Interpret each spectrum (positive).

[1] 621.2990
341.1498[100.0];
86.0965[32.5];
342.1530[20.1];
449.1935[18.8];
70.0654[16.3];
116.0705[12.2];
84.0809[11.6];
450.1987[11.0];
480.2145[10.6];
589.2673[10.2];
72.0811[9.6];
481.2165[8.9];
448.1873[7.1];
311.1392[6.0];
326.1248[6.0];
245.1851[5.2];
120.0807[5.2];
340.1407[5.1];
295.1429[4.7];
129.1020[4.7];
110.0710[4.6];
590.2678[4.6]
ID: Low-mass fragments fit 116.0705 C5H10NO2+, 86.0965 C5H12N+, 84.0809 C5H10N+, 72.0811 C4H10N+, 70.0654 C4H8N+. Often a marker: 86.0965 (leucine or isoleucine immonium), 70.0654 (proline immonium); isomers are possible. RT = 2.5 min

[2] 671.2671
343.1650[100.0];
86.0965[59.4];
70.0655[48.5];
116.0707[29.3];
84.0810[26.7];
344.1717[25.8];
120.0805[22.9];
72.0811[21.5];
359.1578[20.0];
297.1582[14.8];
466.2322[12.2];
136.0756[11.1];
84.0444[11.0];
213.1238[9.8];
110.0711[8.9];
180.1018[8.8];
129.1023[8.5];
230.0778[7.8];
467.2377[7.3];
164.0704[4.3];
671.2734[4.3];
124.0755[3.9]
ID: Low-mass fragments fit 120.0805 C8H10N+, 116.0707 C5H10NO2+, 86.0965 C5H12N+, 84.0810 C5H10N+, 70.0655 C4H8N+. Often a marker: 120.0805 (phenylalanine immonium), 86.0965 (leucine or isoleucine immonium), 84.0810 (lysine or pipecolate immonium); isomers are possible. RT = 2.8 min

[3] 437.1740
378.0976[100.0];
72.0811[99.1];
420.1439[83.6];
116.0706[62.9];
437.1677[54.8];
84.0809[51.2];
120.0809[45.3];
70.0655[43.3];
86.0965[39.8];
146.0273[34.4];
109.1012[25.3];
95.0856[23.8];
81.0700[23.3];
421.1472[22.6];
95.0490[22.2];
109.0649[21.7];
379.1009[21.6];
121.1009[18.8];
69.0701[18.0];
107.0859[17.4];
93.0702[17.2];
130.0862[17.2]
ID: Low-mass fragments fit 120.0809 C8H10N+, 116.0706 C5H10NO2+, 84.0809 C5H10N+, 72.0811 C4H10N+, 70.0655 C4H8N+. Often a marker: 120.0809 (phenylalanine immonium), 84.0809 (lysine or pipecolate immonium), 70.0655 (proline immonium); isomers are possible. RT = 2.9 min

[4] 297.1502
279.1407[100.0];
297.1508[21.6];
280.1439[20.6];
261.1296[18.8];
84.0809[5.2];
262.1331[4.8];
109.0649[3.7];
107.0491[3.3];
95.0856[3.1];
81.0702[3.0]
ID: Losses from the precursor: H2O to 279.1407, 2 H2O to 261.1296. Low-mass fragments fit 84.0809 C5H10N+. RT = 2.9 min

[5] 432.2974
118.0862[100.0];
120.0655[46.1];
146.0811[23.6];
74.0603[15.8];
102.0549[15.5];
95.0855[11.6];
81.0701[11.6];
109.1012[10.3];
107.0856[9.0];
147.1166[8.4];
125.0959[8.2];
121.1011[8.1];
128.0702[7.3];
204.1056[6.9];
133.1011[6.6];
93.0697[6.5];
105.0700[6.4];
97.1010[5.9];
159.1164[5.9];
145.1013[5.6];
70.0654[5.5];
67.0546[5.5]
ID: Ranked ion formulas (unconfirmed): C22H42NO7+, score 0.31. Low-mass fragments fit 146.0811 C6H12NO3+, 120.0655 C4H10NO3+, 118.0862 C5H12NO2+, 102.0549 C4H8NO2+, 74.0603 C3H8NO+. RT = 3.3 min

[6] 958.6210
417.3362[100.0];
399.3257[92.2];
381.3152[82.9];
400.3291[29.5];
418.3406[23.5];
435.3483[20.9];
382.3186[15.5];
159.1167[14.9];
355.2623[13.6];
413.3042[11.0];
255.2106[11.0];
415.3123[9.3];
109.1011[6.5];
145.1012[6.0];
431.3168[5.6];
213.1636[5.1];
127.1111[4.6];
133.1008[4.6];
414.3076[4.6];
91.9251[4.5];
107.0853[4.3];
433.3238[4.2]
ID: Low-mass fragments fit 159.1167 C12H15+, 145.1012 C11H13+, 109.1011 C8H13+. RT = 3.9 min

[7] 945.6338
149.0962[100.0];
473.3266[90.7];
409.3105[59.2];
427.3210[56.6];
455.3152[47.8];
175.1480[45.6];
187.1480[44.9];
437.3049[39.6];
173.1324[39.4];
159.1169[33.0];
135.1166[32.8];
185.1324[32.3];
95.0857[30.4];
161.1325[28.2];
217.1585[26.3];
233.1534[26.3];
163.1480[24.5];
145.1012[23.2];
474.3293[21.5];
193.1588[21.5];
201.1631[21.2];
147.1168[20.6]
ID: Low-mass fragments fit 173.1324 C13H17+, 159.1169 C12H15+, 149.0962 C10H13O+, 135.1166 C10H15+, 95.0857 C7H11+. RT = 4.3 min

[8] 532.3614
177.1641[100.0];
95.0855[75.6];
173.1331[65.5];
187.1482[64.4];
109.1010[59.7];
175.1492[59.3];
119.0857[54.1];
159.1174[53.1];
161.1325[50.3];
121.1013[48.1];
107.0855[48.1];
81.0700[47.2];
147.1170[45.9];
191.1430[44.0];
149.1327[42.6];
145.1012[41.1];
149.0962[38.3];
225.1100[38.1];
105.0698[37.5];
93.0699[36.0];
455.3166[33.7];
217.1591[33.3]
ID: Best ion formula, uncertain: C31H50NO6+. This ion alone may not settle the call. (p = 0.69). RT = 4.6 min

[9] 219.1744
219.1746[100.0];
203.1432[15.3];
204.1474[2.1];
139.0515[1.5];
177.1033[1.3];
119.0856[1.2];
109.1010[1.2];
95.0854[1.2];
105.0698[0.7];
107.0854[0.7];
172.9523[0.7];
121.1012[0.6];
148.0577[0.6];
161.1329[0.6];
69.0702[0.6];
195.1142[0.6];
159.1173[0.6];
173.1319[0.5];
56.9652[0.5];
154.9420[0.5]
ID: Ion C15H23O+, likely [M+H]+ of C15H22O; structure open. (p = 0.89). RT = 4.9 min.
Chance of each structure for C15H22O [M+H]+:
3,5-Di-tert-butylbenzaldehyde, CC(C)(C)c1cc(C=O)cc(C(C)(C)C)c1 0.15
none of these 0.85

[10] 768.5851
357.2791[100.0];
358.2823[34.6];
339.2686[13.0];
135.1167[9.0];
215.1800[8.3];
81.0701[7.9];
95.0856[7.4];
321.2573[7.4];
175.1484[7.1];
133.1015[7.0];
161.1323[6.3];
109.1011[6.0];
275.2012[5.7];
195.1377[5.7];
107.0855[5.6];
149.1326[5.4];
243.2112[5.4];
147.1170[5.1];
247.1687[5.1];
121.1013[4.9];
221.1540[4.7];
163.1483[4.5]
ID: Tentatively CC(CCC(=O)OC1CCC2(C)C(CCC3C2CC(O)C2(C)C(C(C)CCC(=O)O)CCC32)C1)C1CCC2C3CCC4CC(O)CCC4(C)C3CC(O)C12C or a related isomer (C48H78O7, [M+H]+). Class: Steroids and steroid derivatives. The selected precursor is its M+1 isotope peak. (p = 0.51). RT = 5.0 min

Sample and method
Organism: Mus musculus
MS platform: Q Exactive
Study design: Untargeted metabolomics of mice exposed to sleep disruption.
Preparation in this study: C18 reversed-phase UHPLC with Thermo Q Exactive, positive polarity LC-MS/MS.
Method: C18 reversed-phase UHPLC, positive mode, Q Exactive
Treatment: sleep disruption (group not specified)
Strain: C57BL/6N
Dataset: ONR MouseStudy
MassIVE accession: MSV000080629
